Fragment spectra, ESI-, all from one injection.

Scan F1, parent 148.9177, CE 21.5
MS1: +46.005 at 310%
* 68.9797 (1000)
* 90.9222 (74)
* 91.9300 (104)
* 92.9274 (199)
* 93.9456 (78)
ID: Reads as inorganic or metal-containing ion. Confidence 0.80. Eluted at 499 s.

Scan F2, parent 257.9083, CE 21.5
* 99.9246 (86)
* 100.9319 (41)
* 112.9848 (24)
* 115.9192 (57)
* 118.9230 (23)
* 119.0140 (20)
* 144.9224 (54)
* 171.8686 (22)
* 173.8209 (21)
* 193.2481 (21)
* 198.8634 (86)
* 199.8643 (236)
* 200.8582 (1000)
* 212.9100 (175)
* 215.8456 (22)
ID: Reads as inorganic or metal-containing ion. Confidence 0.80. Eluted at 499 s.

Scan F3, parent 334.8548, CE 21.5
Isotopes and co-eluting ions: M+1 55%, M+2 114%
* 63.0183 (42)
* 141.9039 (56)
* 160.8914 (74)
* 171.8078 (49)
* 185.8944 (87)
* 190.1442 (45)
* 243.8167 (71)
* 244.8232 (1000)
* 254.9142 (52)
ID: Reads as inorganic or metal-containing ion. Confidence 0.80. Eluted at 499 s.

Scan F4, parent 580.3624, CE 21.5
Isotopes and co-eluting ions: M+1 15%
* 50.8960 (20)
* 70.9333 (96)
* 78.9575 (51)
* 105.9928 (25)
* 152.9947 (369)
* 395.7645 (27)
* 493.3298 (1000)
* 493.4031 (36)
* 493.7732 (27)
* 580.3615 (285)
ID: Probably PS O-22:0, C28H56NO9P, as [M-H]-. Confidence 0.83. Eluted at 499 s.
Peak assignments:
580.3615 = C28H55NO9P- precursor
493.3298 = C25H50O7P- (loss of C3H5NO2)

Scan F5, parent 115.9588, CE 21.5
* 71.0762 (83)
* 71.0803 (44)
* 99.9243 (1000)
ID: Reads as inorganic or metal-containing ion. Confidence 0.80. The spectrum may be mixed. Eluted at 500 s.

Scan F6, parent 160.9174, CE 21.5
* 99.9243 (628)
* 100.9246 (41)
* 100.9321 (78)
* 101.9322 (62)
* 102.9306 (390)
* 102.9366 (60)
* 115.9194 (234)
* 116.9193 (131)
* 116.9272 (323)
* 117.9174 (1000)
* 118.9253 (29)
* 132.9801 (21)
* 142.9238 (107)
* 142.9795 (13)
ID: Reads as inorganic or metal-containing ion. Confidence 0.80. The spectrum may be mixed. Eluted at 500 s.

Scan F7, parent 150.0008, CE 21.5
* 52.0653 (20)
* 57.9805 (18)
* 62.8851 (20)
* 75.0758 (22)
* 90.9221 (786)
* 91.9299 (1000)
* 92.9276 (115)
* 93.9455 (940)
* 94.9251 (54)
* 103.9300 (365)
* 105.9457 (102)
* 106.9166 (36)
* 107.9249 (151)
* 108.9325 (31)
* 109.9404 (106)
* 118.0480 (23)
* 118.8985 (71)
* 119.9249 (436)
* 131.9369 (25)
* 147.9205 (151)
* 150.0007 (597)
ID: Reads as inorganic or metal-containing ion. Confidence 0.80. The spectrum may be mixed. Eluted at 501 s.

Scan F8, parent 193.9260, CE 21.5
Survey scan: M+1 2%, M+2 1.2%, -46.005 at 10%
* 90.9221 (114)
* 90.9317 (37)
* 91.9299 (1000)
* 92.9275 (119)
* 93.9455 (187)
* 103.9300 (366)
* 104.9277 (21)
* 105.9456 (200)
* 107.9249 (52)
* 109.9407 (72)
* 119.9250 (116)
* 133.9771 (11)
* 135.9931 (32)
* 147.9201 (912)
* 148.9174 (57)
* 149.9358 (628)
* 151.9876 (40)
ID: Reads as inorganic or metal-containing ion. Confidence 0.80. Eluted at 502 s.

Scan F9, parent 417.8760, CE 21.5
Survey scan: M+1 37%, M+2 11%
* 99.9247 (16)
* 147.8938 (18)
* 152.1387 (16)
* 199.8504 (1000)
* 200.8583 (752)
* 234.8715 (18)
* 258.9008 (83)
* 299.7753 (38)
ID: Reads as inorganic or metal-containing ion. Confidence 0.80. Eluted at 502 s.

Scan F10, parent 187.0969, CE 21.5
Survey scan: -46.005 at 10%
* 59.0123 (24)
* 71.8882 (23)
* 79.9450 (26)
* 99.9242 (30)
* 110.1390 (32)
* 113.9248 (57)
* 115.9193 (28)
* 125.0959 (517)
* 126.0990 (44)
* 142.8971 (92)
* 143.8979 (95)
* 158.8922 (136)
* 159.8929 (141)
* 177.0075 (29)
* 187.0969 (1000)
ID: Reads as inorganic or metal-containing ion. A better scan would help confirm this. Confidence 0.78. Eluted at 502 s.

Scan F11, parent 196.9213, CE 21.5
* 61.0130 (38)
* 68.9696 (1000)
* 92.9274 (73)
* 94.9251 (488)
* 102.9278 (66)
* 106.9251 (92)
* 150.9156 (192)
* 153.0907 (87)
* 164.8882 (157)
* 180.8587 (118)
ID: Reads as inorganic or metal-containing ion. A better scan would help confirm this. Confidence 0.78. Eluted at 502 s.

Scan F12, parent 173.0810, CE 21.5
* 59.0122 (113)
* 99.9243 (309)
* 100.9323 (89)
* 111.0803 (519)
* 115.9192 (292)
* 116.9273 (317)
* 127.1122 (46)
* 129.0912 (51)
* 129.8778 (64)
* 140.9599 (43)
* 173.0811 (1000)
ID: Reads as inorganic or metal-containing ion. A better scan would help confirm this. Confidence 0.78. Eluted at 502 s.

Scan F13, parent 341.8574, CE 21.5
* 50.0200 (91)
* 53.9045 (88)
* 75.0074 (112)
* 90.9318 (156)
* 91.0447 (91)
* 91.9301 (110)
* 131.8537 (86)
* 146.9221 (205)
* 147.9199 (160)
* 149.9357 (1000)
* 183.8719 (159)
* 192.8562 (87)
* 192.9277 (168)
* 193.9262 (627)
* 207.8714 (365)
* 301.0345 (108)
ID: Reads as inorganic or metal-containing ion. Confidence 0.80. Eluted at 503 s.

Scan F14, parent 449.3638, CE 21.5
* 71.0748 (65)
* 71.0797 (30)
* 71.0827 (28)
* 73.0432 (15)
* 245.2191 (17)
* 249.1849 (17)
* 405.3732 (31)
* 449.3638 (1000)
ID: The ion is C28H49O4-. A better scan would help confirm this. Eluted at 503 s.

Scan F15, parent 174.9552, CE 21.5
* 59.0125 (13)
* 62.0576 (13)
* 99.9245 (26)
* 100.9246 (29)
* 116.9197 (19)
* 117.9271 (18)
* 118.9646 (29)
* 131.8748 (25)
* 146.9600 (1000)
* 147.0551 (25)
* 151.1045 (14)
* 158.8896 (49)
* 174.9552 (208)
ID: Reads as inorganic or metal-containing ion. Confidence 0.80. Eluted at 503 s.

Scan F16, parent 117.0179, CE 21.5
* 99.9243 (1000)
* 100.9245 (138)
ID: Reads as inorganic or metal-containing ion. A better scan would help confirm this. Confidence 0.78. The spectrum may be mixed. Eluted at 504 s.

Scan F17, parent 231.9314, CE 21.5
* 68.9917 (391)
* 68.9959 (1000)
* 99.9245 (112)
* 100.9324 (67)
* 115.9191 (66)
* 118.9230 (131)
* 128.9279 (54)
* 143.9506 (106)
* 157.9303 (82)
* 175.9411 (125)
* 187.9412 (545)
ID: Reads as inorganic or metal-containing ion. Confidence 0.80. Eluted at 504 s.

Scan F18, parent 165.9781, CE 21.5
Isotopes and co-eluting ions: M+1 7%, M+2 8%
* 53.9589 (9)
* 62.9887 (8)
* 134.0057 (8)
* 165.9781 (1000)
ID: Reads as inorganic or metal-containing ion. A better scan would help confirm this. Confidence 0.78. Eluted at 505 s.

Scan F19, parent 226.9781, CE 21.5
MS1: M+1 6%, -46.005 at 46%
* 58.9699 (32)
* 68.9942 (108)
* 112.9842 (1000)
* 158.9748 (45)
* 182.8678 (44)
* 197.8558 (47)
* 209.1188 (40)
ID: Reads as inorganic or metal-containing ion. A better scan would help confirm this. Confidence 0.78. Eluted at 505 s.

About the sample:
Organism: Solanum lycopersicum
Mass spectrometer: Thermo Q Exactive Plus Orbitrap
Run details: method: C30 reversed phase, negative mode; strain: Moneymaker; extract: isopropanol/chloroform/methanol lipid extraction; material: roots; treatment: hypoxia (48 h waterlogging); chromatography: Reversed phase; Thermo Accucore C30 (150 x 2.1mm,2.6um)
Study: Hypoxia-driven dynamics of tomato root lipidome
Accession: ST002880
